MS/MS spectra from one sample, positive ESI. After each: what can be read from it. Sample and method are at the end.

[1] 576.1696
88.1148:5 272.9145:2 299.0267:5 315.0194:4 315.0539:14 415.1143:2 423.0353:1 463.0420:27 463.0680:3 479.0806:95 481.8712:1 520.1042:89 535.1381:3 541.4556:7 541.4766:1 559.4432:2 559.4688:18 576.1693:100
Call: Candidate ion formulas, none certain: C27H30NO13+ 0.36. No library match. RT 274 s.

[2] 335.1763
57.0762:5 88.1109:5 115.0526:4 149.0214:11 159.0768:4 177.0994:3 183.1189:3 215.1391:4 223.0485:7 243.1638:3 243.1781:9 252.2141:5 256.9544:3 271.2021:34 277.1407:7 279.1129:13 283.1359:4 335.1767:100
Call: Best ion formula, uncertain: C19H28O3P+. Possibly formed in the source. RT 275 s.

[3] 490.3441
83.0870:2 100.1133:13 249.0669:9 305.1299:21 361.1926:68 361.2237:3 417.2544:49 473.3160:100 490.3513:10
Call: Best ion formula, uncertain: C29H49NO3P+. Confidence 0.64. RT 275 s.
Peak assignments: 490.3513 = C29H49NO3P+ precursor | 417.2544 = C25H38O3P+ (C4H11N lost) | 361.1926 = C21H30O3P+ | 305.1299 = C17H22O3P+ | 249.0669 = C13H14O3P+
Candidates for C29H45O3P [M+NH4]+, with the chance of each: bis(2,4-ditert-butylphenyl) methyl phosphite, COP(Oc1ccc(C(C)(C)C)cc1C(C)(C)C)Oc1ccc(C(C)(C)C)cc1C(C)(C)C 0.30 | CC(C)(C)c1ccc(OP(C)(=O)Oc2ccc(C(C)(C)C)cc2C(C)(C)C)c(C(C)(C)C)c1 0.11 | not listed 0.59

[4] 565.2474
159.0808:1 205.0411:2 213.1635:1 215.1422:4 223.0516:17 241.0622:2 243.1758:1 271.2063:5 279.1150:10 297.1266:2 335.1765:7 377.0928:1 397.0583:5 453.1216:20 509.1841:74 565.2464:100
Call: Best ion formula, uncertain: C29H43O7P2+. Confidence 0.58. RT 278 s.
Peak assignments: 565.2464 = C29H43O7P2+ precursor | 509.1841 = C25H35O7P2+ (C4H8 lost) | 453.1216 = C21H27O7P2+ | 279.1150 = C15H20O3P+ | 271.2063 = C19H27O+ | 223.0516 = C11H12O3P+

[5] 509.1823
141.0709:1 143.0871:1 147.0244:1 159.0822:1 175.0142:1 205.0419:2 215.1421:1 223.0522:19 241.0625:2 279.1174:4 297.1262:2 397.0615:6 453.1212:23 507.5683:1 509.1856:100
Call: Likely metal adduct ion. Confidence 0.66. RT 280 s.

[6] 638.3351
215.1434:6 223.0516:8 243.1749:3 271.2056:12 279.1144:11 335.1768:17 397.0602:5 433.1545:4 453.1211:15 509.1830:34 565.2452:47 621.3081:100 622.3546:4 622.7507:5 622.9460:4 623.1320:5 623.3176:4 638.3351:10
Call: Best ion formula, uncertain: C33H54NO7P2+. Another ion of the same compound would help confirm this. RT 280 s.

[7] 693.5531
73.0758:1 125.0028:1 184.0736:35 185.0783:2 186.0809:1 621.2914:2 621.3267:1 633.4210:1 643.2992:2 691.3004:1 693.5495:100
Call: Candidate ion formulas, none certain: C37H78N2O7P+ 0.12. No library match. RT 283 s.

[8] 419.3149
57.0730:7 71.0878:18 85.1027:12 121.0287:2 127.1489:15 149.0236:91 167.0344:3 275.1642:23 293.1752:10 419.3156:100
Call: Likely Diisononyl phthalate, CC(C)CCCCCCOC(=O)c1ccccc1C(=O)OCCCCCCC(C)C or a close isomer (C26H42O4, [M+H]+). Likely class: Benzene and substituted derivatives. Confidence 0.76. RT 290 s.
Peak assignments: 419.3156 = C26H43O4+ precursor | 293.1752 = C17H25O4+ | 275.1642 = C17H23O3+ | 149.0236 = C8H5O3+ | 127.1489 = C9H19+
Candidates for C26H42O4 [M+H]+, with the chance of each: Diisononyl phthalate, CC(C)CCCCCCOC(=O)c1ccccc1C(=O)OCCCCCCC(C)C 0.76 | Bis(3,5,5-trimethylhexyl) phthalate, CC(CCOC(=O)c1ccccc1C(=O)OCCC(C)CC(C)(C)C)CC(C)(C)C 0.08 | not listed 0.16

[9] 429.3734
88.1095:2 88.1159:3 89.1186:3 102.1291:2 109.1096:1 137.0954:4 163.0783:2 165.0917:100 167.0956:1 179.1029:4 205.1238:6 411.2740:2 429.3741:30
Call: The ion is C29H49O2+. This scan alone may not settle the call. Confidence 0.96. RT 290 s.
Peak assignments: 429.3741 = C29H49O2+ precursor | 205.1238 = C13H17O2+ | 165.0917 = C10H13O2+

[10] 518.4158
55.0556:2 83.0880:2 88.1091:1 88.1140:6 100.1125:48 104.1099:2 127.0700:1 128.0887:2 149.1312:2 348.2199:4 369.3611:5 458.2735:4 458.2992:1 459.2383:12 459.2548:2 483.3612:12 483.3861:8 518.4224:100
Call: Low-mass fragments fit 100.1125 C6H14N+. Candidate ion formulas, none certain: C32H56NO4+ 0.11. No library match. RT 291 s.

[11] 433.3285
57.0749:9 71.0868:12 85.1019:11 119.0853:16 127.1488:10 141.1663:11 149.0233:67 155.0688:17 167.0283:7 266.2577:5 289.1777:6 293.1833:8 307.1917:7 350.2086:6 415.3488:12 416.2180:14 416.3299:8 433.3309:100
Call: C27H45O4+; most likely C27H44O4 as [M+H]+. No structure assigned. Likely class: Benzene and substituted derivatives. Confidence 0.80. RT 293 s.
Peak assignments: 433.3309 = C27H45O4+ precursor | 416.3299 = C27H44O3+• | 307.1917 = C18H27O4+ | 149.0233 = C8H5O3+ | 127.1488 = C9H19+ | 119.0853 = C9H11+ | 85.1019 = C6H13+

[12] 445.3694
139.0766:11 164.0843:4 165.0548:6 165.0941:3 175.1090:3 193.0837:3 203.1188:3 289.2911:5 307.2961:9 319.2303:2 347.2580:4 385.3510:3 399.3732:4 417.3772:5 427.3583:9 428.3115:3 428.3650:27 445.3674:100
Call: Best ion formula, uncertain: C29H49O3+. This scan alone may not settle the call. Confidence 0.84. RT 295 s.
Peak assignments: 445.3674 = C29H49O3+ precursor | 428.3650 = C29H48O2+• | 427.3583 = C29H47O2+ (H2O lost) | 347.2580 = C22H35O3+ (C7H14 lost) | 289.2911 = C21H37+ | 165.0548 = C9H9O3+ | 164.0843 = C10H12O2+• | 139.0766 = C8H11O2+

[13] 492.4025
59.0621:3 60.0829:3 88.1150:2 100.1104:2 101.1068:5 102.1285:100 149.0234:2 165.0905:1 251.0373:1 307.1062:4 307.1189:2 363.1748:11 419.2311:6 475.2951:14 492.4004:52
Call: Low-mass fragments fit 102.1285 C6H16N+. Candidate ion formulas, none certain: C30H54NO4+ 0.24. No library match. RT 296 s.

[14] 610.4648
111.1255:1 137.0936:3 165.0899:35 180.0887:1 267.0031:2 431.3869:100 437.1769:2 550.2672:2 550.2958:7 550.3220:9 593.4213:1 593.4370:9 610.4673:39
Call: C35H64NO7+; most likely C35H60O7 as [M+NH4]+. No structure assigned. This scan alone may not settle the call. Confidence 0.78. RT 296 s.
Peak assignments: 610.4673 = C35H64NO7+ precursor | 431.3869 = C29H51O2+
Candidates for C35H60O7 [M+NH4]+, with the chance of each: Cc1c(C)c2c(c(C)c1OC1OC(CO)C(O)C(O)C1O)CCC(C)(CCCC(C)CCCC(C)CCCC(C)C)O2 0.33 | Cc1c(C)c2c(c(C)c1OC1OC(C(O)CO)C(O)C1O)CCC(C)(CCCC(C)CCCC(C)CCCC(C)C)O2 0.03 | not listed 0.64

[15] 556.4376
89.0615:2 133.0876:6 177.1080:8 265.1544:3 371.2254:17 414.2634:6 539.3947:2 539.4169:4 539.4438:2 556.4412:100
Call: Best ion formula, uncertain: C28H62NO9+. This scan alone may not settle the call. RT 299 s.

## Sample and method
This injection: run type: pooled QC; method: reversed-phase LC-MS, positive mode, QTOF
Project: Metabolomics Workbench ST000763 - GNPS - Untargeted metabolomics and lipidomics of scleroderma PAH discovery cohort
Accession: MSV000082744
